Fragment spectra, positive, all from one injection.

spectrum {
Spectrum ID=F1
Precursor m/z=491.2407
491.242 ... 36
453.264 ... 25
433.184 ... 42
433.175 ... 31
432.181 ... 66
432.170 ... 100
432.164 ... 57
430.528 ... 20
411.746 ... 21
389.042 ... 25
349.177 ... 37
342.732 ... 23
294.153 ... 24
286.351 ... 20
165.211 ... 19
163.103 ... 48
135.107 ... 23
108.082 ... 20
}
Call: Losses from the precursor: C3H9N to 432.170, C3H9N to 432.164. Fragments with one fitting formula: 108.082 C7H10N+. RT = 5.9 min Energy setting: 15.

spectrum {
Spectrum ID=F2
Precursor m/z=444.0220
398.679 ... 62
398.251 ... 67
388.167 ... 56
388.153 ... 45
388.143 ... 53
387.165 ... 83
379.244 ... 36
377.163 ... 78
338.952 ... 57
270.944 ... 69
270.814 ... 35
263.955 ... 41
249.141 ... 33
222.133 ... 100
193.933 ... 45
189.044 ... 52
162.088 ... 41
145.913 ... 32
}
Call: Losses from the precursor: C6H12O6 to 263.955. RT = 1.1 min Energy setting: 15.

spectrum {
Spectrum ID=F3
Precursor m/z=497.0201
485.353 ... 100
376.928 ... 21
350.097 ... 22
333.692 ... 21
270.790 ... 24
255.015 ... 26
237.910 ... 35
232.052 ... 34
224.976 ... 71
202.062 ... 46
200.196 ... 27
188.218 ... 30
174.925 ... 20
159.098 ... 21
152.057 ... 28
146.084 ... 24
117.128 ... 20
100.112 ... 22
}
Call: Fragments with one fitting formula: 117.128 C7H17O+, 100.112 C6H14N+. RT = 2.0 min Energy setting: 15.

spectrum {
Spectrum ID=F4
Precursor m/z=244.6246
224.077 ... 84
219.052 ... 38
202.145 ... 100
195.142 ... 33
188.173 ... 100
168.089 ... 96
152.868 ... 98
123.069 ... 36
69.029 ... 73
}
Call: Likely multiply charged ion. This ion alone may not settle the call. RT = 1.5 min Energy setting: 15.

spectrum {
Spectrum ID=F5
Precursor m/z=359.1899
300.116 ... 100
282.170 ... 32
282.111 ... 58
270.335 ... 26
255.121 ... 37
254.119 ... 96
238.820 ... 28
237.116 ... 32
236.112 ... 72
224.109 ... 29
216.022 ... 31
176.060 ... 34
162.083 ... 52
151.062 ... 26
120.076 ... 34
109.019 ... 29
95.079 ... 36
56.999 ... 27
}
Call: Losses from the precursor: C3H9N to 300.116. RT = 0.0 min Energy setting: 15.

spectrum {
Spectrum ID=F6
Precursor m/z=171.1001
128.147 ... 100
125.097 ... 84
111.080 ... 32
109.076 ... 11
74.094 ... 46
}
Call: Losses from the precursor: C2H4O2 to 111.080. RT = 0.5 min Energy setting: 15.

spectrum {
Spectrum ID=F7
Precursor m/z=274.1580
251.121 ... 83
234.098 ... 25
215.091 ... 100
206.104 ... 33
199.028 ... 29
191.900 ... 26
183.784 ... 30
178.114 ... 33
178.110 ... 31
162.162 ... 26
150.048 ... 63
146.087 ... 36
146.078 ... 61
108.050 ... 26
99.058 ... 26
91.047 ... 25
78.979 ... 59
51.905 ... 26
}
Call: Likely multiply charged ion. This ion alone may not settle the call. RT = 1.5 min Energy setting: 15.

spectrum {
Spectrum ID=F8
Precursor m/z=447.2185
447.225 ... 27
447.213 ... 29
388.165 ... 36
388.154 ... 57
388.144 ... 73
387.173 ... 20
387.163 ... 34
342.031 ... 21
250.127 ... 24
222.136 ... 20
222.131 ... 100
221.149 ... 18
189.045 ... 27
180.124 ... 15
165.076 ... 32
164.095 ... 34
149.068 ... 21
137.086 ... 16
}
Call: Losses from the precursor: C3H9N to 388.144. RT = 5.6 min Energy setting: 15.

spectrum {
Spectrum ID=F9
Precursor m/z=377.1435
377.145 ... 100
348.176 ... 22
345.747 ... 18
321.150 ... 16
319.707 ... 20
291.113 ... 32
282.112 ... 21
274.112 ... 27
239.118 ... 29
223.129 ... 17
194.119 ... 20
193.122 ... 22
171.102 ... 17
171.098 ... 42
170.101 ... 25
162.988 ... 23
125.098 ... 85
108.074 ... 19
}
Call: Not annotated. RT = 1.4 min Energy setting: 15.

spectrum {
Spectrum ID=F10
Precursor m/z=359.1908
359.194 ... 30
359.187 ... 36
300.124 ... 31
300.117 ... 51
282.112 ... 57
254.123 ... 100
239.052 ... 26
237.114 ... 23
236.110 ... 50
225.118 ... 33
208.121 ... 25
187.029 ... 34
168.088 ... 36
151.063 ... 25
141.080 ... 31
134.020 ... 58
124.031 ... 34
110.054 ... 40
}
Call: Losses from the precursor: C3H9N to 300.117. RT = 4.0 min Energy setting: 15.

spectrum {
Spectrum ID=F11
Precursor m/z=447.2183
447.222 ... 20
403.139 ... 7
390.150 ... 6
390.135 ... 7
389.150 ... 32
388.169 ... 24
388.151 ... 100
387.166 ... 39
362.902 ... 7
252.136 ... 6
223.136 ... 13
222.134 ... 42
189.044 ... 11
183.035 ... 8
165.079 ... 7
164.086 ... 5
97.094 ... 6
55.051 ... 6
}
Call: Unassigned. RT = 6.3 min Energy setting: 15.

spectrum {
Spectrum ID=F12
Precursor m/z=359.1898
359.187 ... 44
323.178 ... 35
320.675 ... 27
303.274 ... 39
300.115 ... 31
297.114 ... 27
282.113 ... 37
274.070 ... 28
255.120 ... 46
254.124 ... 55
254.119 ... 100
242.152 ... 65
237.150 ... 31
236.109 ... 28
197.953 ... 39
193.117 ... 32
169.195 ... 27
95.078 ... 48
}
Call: Losses from the precursor: C3H9N to 300.115. Fragments with one fitting formula: 169.195 C12H25+. RT = 2.9 min Energy setting: 15.

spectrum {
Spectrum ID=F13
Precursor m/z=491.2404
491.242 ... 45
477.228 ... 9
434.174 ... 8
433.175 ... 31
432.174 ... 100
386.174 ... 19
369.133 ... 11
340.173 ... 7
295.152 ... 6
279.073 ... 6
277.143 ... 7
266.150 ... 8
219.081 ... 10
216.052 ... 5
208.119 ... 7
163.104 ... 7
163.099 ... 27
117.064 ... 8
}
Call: Fragments with one fitting formula: 117.064 C4H9N2O2+. RT = 6.2 min Energy setting: 15.

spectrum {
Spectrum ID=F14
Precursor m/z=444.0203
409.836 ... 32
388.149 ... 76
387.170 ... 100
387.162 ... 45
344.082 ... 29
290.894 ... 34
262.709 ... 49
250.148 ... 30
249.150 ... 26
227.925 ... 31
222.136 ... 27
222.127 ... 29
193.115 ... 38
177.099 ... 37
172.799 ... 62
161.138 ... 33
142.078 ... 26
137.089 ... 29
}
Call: Fragments with one fitting formula: 161.138 C6H17N4O+. RT = 0.5 min Energy setting: 15.

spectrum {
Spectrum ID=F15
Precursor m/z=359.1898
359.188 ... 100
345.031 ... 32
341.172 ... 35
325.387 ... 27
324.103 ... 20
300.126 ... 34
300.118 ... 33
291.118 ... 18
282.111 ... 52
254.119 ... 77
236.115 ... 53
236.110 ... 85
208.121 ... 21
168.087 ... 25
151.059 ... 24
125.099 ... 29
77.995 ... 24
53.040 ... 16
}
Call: Losses from the precursor: C3H9N to 300.118. Fragments with one fitting formula: 53.040 C4H5+. RT = 3.1 min Energy setting: 15.

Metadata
Acquired on: Waters SYNAPT G2-S
